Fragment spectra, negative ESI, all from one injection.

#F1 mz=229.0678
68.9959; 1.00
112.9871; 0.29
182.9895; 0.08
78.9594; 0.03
Ion formula probably C6H15NO6P-. What was isolated is the M+1 isotope of that ion. The spectrum may be mixed. Elutes at 14.5 min. Collision energy 53.

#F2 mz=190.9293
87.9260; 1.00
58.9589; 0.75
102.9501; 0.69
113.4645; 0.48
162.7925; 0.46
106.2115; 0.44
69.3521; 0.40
Likely inorganic or metal-containing ion. This scan alone may not settle the call. (p = 0.78). Elutes at 14.5 min. Collision energy 53.

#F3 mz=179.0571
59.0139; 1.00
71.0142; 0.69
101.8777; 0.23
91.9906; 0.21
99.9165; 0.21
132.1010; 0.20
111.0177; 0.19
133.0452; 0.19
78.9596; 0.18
Ion formula probably C7H7N4O2-. (p = 0.62). Elutes at 14.4 min. Collision energy 53.
Peak formulas, by exact mass: m/z 59.0139 C2H3O2-; m/z 71.0142 C3H3O2-

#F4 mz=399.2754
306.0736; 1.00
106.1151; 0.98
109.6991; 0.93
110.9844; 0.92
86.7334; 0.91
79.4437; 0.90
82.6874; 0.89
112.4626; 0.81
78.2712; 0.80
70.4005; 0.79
Ion formula probably C22H39O6-. Some main peaks are unassigned, so the spectrum may be mixed. Elutes at 14.3 min. Collision energy 53.

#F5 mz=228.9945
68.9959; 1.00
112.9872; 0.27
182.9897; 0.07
Ion formula probably C4H3F6O4-. (p = 0.84). Elutes at 14.3 min. Collision energy 53.
Peak formulas, by exact mass: m/z 68.9959 CF3-; m/z 182.9897 C3HF6O2-

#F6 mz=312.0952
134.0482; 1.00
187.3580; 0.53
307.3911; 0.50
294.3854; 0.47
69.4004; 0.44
Ion formula probably C11H14N5O6-. This scan alone may not settle the call. Some main peaks are unassigned, so the spectrum may be mixed. Elutes at 14.4 min. Collision energy 53.

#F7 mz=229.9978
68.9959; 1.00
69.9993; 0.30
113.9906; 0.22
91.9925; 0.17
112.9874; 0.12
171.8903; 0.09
Ion formula probably C4H3F6O4-. What was isolated is the M+1 isotope of that ion. (p = 0.53). Elutes at 14.4 min. Collision energy 53.

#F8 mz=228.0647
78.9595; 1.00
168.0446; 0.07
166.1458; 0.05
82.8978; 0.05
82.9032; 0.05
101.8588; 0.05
Ranked ion formulas (unconfirmed): C6H15NO6P- (47% of fragment height). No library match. Elutes at 14.5 min. Collision energy 53.

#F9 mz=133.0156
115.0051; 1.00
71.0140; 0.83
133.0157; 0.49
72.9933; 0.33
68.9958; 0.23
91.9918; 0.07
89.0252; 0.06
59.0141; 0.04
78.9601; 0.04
Ion formula probably C5HN4O-. This scan alone may not settle the call. Elutes at 14.3 min. Collision energy 53.

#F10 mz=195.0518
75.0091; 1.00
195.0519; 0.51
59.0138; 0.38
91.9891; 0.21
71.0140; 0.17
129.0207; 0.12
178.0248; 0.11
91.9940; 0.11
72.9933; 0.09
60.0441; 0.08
[M-H]- of C6H12O7; a weak lead is Gluconic acid, O=C(O)C(O)C(O)C(O)C(O)CO or something close to it. (p = 0.68). Elutes at 14.3 min. Collision energy 53.
Structure candidates for C6H12O7 [M-H]-, most likely first: Gluconic acid, O=C(O)C(O)C(O)C(O)C(O)CO, p=47%; 6-(hydroxymethyl)oxane-2,2,3,4,5-pentol, OCC1OC(O)(O)C(O)C(O)C1O, p=6%; 2-[(1R)-1,2-dihydroxyethoxy]-3,4-dihydroxybutanoic acid, O=C(O)C(OC(O)CO)C(O)CO, p=5%; 2-hydroperoxy-6-(hydroxymethyl)oxane-3,4,5-triol, OCC1OC(OO)C(O)C(O)C1O, p=4%; other, p=38%
Peak formulas, by exact mass: m/z 59.0138 C2H3O2-; m/z 71.0140 C3H3O2-; m/z 72.9933 C2HO3-; m/z 75.0091 C2H3O3-; m/z 195.0519 precursor

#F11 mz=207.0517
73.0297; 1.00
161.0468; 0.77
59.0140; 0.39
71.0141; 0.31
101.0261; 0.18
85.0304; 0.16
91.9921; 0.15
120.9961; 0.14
Ion formula probably C7H11O7-. This scan alone may not settle the call. (p = 0.88). Elutes at 14.5 min. Collision energy 53.
Peak formulas, by exact mass: m/z 59.0140 C2H3O2-; m/z 71.0141 C3H3O2-; m/z 73.0297 C3H5O2-; m/z 85.0304 C4H5O2-

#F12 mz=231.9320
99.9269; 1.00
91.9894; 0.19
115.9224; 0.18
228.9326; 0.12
Likely inorganic or metal-containing ion. (p = 0.65). Elutes at 14.4 min. Collision energy 53.

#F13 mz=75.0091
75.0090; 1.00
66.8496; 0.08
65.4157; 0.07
Ion formula probably C2H3O3-. May be an in-source fragment. Elutes at 14.5 min. Collision energy 53.

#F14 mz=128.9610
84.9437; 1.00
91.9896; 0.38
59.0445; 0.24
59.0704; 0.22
Likely inorganic or metal-containing ion. This scan alone may not settle the call. (p = 0.78) The spectrum may be mixed. Elutes at 14.4 min. Collision energy 53.

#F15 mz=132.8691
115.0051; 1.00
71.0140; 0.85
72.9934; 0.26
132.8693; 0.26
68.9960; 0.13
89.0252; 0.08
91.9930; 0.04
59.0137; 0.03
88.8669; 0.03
Formula: undetermined. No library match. The spectrum may be mixed. Elutes at 14.5 min. Collision energy 53.

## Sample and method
Organism: Mus musculus
Acquired on: Thermo Q Exactive Orbitrap
Material: duodenum intestinal content
Time: 4 h after injection
Treatment: vehicle (saline)
Sample: sample source: Intestinal content; chromatography: HILIC; Merck SeQuant ZIC-HILIC (150 x 2.1 mm, 5 µm); treatment group: Vehicle
Project: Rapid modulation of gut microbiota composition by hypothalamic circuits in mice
